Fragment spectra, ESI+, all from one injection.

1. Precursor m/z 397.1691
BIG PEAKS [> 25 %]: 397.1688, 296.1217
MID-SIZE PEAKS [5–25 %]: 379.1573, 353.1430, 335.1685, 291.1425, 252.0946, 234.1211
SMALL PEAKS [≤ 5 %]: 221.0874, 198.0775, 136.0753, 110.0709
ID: Best ion formula, uncertain: C15H26N4NaO7+. Confidence 0.86. It comes off at 60 s.

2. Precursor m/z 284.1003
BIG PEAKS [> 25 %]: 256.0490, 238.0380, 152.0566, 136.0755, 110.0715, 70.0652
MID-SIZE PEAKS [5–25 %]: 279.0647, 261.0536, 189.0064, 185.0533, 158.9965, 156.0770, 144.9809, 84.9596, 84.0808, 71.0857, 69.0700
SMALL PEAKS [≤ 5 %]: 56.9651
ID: Best ion formula, uncertain: C10H19KN3O4+. Another ion of the same compound would help confirm this. It comes off at 62 s.

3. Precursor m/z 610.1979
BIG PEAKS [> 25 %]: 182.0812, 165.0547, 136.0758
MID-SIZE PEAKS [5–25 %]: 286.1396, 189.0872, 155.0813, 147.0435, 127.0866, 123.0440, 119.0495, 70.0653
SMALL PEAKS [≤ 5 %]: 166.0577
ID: Small ions: 155.0813 C7H11N2O2+, 136.0758 C8H10NO+, 127.0866 C6H11N2O+, 123.0440 C7H7O2+, 70.0653 C4H8N+. Possible markers: 136.0758 (tyrosine immonium). No confident formula. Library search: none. It comes off at 89 s.

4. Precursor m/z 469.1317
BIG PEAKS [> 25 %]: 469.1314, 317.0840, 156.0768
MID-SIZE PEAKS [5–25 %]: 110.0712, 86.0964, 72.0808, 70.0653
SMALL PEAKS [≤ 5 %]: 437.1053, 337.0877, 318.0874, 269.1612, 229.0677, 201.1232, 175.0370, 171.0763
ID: Small ions: 156.0768 C6H10N3O2+, 110.0712 C5H8N3+, 86.0964 C5H12N+, 72.0808 C4H10N+, 70.0653 C4H8N+. Possible markers: 86.0964 (leucine or isoleucine immonium). No confident formula. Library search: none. It comes off at 188 s.

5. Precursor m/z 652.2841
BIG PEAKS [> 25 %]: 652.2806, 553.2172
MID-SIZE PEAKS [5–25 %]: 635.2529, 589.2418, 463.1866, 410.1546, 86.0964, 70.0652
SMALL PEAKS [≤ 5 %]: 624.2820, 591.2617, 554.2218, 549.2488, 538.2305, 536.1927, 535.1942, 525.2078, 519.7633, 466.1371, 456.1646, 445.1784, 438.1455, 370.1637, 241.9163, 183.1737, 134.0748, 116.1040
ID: Small ions: 86.0964 C5H12N+, 70.0652 C4H8N+. Possible markers: 86.0964 (leucine or isoleucine immonium), 70.0652 (proline immonium). No confident formula. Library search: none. It comes off at 214 s.

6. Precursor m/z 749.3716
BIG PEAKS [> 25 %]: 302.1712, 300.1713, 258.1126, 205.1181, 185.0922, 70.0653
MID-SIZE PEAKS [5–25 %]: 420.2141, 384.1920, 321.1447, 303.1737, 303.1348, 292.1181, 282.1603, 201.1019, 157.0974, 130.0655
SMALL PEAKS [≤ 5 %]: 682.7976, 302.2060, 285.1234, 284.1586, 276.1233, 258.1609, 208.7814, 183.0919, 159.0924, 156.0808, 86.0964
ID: Small ions: 157.0974 C7H13N2O2+, 130.0655 C9H8N+, 70.0653 C4H8N+. Possible markers: 70.0653 (proline immonium). No confident formula. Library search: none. It comes off at 231 s.

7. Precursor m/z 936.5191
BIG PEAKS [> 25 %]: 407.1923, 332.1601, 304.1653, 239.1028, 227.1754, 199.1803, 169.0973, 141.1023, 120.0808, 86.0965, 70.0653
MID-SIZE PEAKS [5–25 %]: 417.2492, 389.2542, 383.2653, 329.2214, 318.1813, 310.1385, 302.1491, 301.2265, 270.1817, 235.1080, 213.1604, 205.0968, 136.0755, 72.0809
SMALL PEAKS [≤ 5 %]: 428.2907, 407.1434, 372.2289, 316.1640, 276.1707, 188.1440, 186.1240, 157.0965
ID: Best ion formula, uncertain: C47H70N9O11+. Confidence 0.67. It comes off at 232 s.

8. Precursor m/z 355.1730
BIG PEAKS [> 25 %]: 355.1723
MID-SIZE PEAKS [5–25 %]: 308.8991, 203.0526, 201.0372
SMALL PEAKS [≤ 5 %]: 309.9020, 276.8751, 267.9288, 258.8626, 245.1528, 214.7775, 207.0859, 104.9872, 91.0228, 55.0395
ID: Best ion formula, uncertain: C16H28NaO7+. It comes off at 233 s.

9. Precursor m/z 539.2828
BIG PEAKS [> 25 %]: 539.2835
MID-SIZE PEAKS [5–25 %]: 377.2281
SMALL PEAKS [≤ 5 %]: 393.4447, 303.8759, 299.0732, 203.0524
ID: The ion is C26H44NaO10+. It comes off at 236 s.

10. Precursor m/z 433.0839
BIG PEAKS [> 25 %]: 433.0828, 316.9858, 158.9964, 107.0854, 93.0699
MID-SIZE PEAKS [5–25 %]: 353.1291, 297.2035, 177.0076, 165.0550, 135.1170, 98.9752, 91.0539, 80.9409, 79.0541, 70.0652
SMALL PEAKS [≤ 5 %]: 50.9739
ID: Small ions: 135.1170 C10H15+, 107.0854 C8H11+, 93.0699 C7H9+, 79.0541 C6H7+, 70.0652 C4H8N+. No confident formula. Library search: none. It comes off at 249 s.

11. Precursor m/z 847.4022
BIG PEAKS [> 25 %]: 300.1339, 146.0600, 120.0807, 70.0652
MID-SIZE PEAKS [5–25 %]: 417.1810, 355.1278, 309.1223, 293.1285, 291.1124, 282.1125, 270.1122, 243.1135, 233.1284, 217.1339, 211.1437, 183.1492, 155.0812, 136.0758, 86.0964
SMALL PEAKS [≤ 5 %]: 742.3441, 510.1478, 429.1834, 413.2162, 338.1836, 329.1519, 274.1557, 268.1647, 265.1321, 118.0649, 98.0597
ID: Best ion formula, uncertain: C47H55N6O9+. Confidence 0.72. It comes off at 255 s.

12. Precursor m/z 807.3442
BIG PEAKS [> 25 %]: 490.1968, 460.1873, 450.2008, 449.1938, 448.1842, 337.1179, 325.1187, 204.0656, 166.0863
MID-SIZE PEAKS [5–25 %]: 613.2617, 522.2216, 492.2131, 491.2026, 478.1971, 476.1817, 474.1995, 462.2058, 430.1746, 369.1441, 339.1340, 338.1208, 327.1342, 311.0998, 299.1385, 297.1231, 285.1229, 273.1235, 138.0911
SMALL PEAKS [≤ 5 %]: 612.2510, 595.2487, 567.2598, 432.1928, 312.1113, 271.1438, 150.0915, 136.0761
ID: Tentatively C=CC1=C(C)C(Cc2[nH]c(C3c4[nH]c(Cc5[nH]c(C=O)c(C)c5CCOC5OC(CO)C(O)C(O)C5O)c(C)c4C(=O)C3C(=O)OC)c(CCC(=O)O)c2C)NC1=O or a related isomer (C41H50N4O13, [M+H]+). Likely class: Tetrapyrroles and derivatives. Confidence 0.55. It comes off at 255 s.
Candidates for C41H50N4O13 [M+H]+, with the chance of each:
C=CC1=C(C)C(Cc2[nH]c(C3c4[nH]c(Cc5[nH]c(C=O)c(C)c5CCOC5OC(CO)C(O)C(O)C5O)c(C)c4C(=O)C3C(=O)OC)c(CCC(=O)O)c2C)NC1=O: 0.55
none of these: 0.45

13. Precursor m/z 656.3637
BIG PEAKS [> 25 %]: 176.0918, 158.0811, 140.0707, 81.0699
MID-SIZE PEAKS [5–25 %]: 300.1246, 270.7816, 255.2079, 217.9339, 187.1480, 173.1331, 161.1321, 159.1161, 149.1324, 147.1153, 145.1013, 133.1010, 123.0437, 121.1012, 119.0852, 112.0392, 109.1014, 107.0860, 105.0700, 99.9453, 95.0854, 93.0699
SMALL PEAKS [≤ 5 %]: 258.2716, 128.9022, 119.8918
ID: Best ion formula, uncertain: C33H54NO12+. Confidence 0.56. It comes off at 257 s.

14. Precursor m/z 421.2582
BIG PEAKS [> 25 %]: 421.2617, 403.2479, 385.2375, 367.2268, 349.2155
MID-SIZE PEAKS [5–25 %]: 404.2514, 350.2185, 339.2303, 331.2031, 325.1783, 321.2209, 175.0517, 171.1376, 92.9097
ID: Precursor loses H2O to 403.2479, 2 H2O to 385.2375, 3 H2O to 367.2268. Small ions: 171.1376 C10H19O2+. No confident formula. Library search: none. It comes off at 258 s.

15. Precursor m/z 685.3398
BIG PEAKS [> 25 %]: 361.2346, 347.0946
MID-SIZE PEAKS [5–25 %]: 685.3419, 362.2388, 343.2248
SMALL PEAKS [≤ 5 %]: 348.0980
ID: Precursor loses C12H20O10 to 361.2346. Ion C32H54NaO14+, likely [M+Na]+ of C32H54O14; structure open. Confidence 0.83. It comes off at 259 s.

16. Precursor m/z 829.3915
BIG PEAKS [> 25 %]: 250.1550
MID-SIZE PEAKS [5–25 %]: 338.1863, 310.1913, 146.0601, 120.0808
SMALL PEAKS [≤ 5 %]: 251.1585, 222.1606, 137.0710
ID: Best ion formula, uncertain: C47H53N6O8+. Another ion of the same compound would help confirm this. Confidence 0.63. It comes off at 266 s.

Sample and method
Study organism: Mammalia
Acquired on: Q Exactive
This injection: material: in vitro digested food; method: LC-MS/MS, Q Exactive, DDA; extract: 50% methanol
Study: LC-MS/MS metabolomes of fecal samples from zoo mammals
